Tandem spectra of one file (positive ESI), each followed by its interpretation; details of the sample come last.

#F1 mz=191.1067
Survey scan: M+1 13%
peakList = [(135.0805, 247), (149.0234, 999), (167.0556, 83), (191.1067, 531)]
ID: Composition C12H15O2+; not identified further. Another ion of the same compound would help confirm this. Much of the strong signal is not assigned to this ion. Observed at 4.7 min.

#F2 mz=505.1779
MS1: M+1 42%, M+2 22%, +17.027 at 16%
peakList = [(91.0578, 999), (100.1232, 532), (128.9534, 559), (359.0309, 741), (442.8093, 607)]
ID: Reads as siloxane background ion. This scan alone may not settle the call. (p = 0.93). Observed at 4.9 min.

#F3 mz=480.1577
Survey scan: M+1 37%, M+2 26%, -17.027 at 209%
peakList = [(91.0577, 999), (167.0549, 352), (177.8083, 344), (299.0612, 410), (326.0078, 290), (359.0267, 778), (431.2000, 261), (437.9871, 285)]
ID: Reads as siloxane background ion. (p = 0.95). Observed at 4.8 min.

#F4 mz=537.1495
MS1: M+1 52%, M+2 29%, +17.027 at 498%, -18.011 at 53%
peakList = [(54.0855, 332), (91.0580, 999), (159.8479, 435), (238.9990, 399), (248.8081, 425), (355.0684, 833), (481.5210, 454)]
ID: Reads as siloxane background ion. This scan alone may not settle the call. (p = 0.93). Observed at 4.7 min.

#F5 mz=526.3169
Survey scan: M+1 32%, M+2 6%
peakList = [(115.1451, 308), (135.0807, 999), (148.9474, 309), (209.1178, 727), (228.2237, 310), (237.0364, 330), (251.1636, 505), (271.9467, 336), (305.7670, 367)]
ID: Likely formula C31H40O6 ([M+NH4]+, ion C31H44NO6+). Class: Benzene and substituted derivatives. This scan alone may not settle the call. (p = 0.87). Observed at 4.7 min.
Peak formulas, by exact mass: 135.0807: C9H11O+; 209.1178: C12H17O3+; 251.1636: C15H23O3+
Chance of each structure for C31H40O6 [M+NH4]+: 17% CC(C)OCC(O)COc1ccc(C(C)(C)c2ccc(OCC(O)COCc3ccccc3)cc2)cc1 (in silico); 83% something else

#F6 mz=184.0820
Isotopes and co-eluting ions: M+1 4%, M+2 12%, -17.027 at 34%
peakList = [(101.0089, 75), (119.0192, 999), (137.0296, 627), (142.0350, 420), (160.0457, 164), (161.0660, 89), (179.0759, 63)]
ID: Probably not a sample metabolite as such: magnesium adduct ion, MgC7H14NO3+. (p = 0.67). Observed at 4.9 min.

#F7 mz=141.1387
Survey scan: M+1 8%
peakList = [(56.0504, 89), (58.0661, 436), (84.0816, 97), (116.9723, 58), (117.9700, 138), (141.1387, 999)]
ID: Composition C8H17N2+; not identified further. This scan alone may not settle the call. (p = 0.98). Observed at 4.7 min.
Peak formulas, by exact mass: 56.0504: C3H6N+; 58.0661: C3H8N+; 84.0816: C5H10N+; 141.1387: C8H17N2+ precursor

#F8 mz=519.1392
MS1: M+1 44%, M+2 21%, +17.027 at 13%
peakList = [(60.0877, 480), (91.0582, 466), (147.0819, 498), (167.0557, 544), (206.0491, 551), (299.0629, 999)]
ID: Reads as siloxane background ion. This scan alone may not settle the call. (p = 0.93). Observed at 4.8 min.

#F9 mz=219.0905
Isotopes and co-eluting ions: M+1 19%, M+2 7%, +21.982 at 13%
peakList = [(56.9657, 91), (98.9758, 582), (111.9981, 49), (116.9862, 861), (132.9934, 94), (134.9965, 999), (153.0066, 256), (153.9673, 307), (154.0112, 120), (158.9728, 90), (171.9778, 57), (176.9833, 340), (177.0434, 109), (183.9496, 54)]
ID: Probably not a sample metabolite as such: calcium adduct ion, CaC8H19O4+. (p = 0.91). Observed at 4.7 min.

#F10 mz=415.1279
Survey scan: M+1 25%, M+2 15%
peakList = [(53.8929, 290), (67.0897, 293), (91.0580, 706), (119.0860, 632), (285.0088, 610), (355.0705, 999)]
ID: Reads as siloxane background ion. (p = 0.95). Observed at 4.8 min.

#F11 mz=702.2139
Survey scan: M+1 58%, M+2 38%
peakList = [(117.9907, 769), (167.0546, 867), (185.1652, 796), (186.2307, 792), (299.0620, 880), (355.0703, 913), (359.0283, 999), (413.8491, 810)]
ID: Reads as siloxane background ion. This scan alone may not settle the call. (p = 0.93). Observed at 4.8 min.

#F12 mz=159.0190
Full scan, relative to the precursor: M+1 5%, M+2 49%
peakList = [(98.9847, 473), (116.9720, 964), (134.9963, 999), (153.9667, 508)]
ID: Reads as inorganic or metal-containing ion. (p = 0.65). Observed at 4.9 min.

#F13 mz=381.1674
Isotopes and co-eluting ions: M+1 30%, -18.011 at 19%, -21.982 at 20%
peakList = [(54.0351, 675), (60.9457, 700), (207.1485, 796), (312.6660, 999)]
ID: Composition C21H26NaO5+; not identified further. Another ion of the same compound would help confirm this. Much of the strong signal is not assigned to this ion. Observed at 4.7 min.

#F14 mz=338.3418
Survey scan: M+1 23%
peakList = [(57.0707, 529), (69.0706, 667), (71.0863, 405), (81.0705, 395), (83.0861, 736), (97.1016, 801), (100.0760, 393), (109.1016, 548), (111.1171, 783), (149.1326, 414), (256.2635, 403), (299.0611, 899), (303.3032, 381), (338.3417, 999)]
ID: Composition C22H44NO+; not identified further. Class: Fatty Acyls. (p = 1.00). Observed at 4.7 min.
Peak formulas, by exact mass: 57.0707: C4H9+; 69.0706: C5H9+; 71.0863: C5H11+; 81.0705: C6H9+; 83.0861: C6H11+; 97.1016: C7H13+; 100.0760: C5H10NO+; 109.1016: C8H13+; 111.1171: C8H15+; 149.1326: C11H17+; 256.2635: C16H34NO+; 338.3417: C22H44NO+ precursor

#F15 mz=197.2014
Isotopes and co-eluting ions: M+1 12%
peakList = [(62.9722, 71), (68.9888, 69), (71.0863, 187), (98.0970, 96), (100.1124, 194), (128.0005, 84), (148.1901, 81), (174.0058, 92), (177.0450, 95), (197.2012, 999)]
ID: Composition C12H25N2+; not identified further. This scan alone may not settle the call. Observed at 4.9 min.

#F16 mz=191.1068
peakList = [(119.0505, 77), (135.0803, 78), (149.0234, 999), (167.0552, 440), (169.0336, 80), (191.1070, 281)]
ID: Composition C12H15O2+; not identified further. Another ion of the same compound would help confirm this. Much of the strong signal is not assigned to this ion. The spectrum may be mixed. Observed at 4.8 min.

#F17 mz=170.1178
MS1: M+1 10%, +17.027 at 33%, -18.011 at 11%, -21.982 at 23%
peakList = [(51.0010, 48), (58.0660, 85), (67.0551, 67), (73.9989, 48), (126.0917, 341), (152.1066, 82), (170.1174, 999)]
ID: Likely formula C9H15NO2 ([M+H]+, ion C9H16NO2+). (p = 0.83). Observed at 4.8 min.
Peak formulas, by exact mass: 58.0660: C3H8N+; 67.0551: C5H7+; 126.0917: C7H12NO+; 152.1066: C9H14NO+; 170.1174: C9H16NO2+ precursor
Chance of each structure for C9H15NO2 [M+H]+: 10% C#CCCCC(=O)NCCCO (in silico); 90% something else

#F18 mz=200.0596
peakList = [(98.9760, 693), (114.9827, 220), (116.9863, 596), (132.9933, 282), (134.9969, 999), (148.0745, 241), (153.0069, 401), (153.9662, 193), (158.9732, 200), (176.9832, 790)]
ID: Probably not a sample metabolite as such: calcium adduct ion, CaC8H13N2Na+. (p = 0.68) The spectrum may be mixed. Observed at 4.9 min.

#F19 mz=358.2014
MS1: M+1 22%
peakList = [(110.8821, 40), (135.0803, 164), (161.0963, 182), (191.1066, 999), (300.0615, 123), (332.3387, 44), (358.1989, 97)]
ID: Likely Bisphenol A diglycidyl ether, CC(C)(c1ccc(OCC2CO2)cc1)c1ccc(OCC2CO2)cc1 (C21H24O4, [M+NH4]+). Class: Benzene and substituted derivatives. (p = 0.88). Observed at 4.7 min.
Peak formulas, by exact mass: 135.0803: C9H11O+; 161.0963: C11H13O+; 191.1066: C12H15O2+ (*C(C)(C)c1ccc(OCC2CO2)cc1); 358.1989: C21H28NO4+ precursor
Chance of each structure for C21H24O4 [M+NH4]+: 88% Bisphenol A diglycidyl ether, CC(C)(c1ccc(OCC2CO2)cc1)c1ccc(OCC2CO2)cc1; 12% something else

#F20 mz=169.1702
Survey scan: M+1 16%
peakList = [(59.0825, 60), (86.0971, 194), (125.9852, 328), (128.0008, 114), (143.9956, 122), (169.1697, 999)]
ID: Ion formula probably C10H21N2+. Observed at 4.8 min.

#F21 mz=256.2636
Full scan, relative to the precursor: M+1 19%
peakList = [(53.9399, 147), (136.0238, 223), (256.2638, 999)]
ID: Ion formula probably C16H34NO+. This scan alone may not settle the call. Observed at 4.8 min.

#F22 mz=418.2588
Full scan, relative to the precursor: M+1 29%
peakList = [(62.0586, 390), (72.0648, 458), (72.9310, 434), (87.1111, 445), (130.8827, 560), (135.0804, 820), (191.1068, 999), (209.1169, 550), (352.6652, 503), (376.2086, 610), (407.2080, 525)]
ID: Composition C24H36NO5+; not identified further. This scan alone may not settle the call. Observed at 4.9 min.

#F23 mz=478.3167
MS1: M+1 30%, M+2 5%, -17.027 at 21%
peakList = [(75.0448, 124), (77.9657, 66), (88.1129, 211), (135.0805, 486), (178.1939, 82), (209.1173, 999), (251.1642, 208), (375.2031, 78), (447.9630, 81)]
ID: Ion formula probably C27H44NO6+. Class: Benzene and substituted derivatives. (p = 0.81). Observed at 4.7 min.
Peak formulas, by exact mass: 75.0448: C3H7O2+; 135.0805: C9H11O+; 209.1173: C12H17O3+; 251.1642: C15H23O3+

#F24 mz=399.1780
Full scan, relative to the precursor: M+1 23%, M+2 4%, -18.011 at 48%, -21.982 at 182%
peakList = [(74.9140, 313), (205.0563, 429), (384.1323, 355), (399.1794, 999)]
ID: Ion formula probably C21H28NaO6+. This scan alone may not settle the call. Much of the strong signal is not assigned to this ion. Observed at 4.7 min.

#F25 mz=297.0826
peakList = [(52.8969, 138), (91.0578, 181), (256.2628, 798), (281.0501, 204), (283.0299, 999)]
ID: Reads as metal adduct ion. (p = 0.76). Observed at 4.7 min.

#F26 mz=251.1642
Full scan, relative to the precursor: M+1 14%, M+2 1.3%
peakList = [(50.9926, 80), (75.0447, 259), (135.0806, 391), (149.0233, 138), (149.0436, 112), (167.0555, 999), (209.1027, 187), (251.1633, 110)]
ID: Ion formula probably C15H23O3+. Possibly formed in the source. Much of the strong signal is not assigned to this ion. Observed at 4.8 min.

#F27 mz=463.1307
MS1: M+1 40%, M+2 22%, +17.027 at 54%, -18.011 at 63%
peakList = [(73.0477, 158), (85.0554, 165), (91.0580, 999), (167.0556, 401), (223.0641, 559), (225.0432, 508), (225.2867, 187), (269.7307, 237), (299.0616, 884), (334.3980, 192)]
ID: Ion formula probably C23H22F3N2O3S+. Class: Organooxygen compounds. (p = 0.90). Observed at 4.8 min.
Peak formulas, by exact mass: 91.0580: C4H11S+; 299.0616: C16H13NO3S+•

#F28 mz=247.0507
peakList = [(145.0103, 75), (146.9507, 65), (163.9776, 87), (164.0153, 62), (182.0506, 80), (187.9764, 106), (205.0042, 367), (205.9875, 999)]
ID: Reads as inorganic or metal-containing ion. (p = 0.80). Observed at 4.7 min.

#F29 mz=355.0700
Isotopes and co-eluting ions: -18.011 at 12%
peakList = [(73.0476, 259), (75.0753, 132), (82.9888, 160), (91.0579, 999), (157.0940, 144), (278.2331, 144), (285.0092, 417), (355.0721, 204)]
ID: Reads as siloxane background ion. (p = 0.95). Observed at 4.8 min.

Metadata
Species: Homo sapiens
Mass spectrometer: Thermo Scientific Q Exactive Orbitrap
Clinical group: secondary progressive multiple sclerosis
Method: lipidomics positive mode
Treatment: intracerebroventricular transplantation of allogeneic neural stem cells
Material: cerebrospinal fluid
Time: 1 month after transplantation
Run details: time group: FU1
Dataset: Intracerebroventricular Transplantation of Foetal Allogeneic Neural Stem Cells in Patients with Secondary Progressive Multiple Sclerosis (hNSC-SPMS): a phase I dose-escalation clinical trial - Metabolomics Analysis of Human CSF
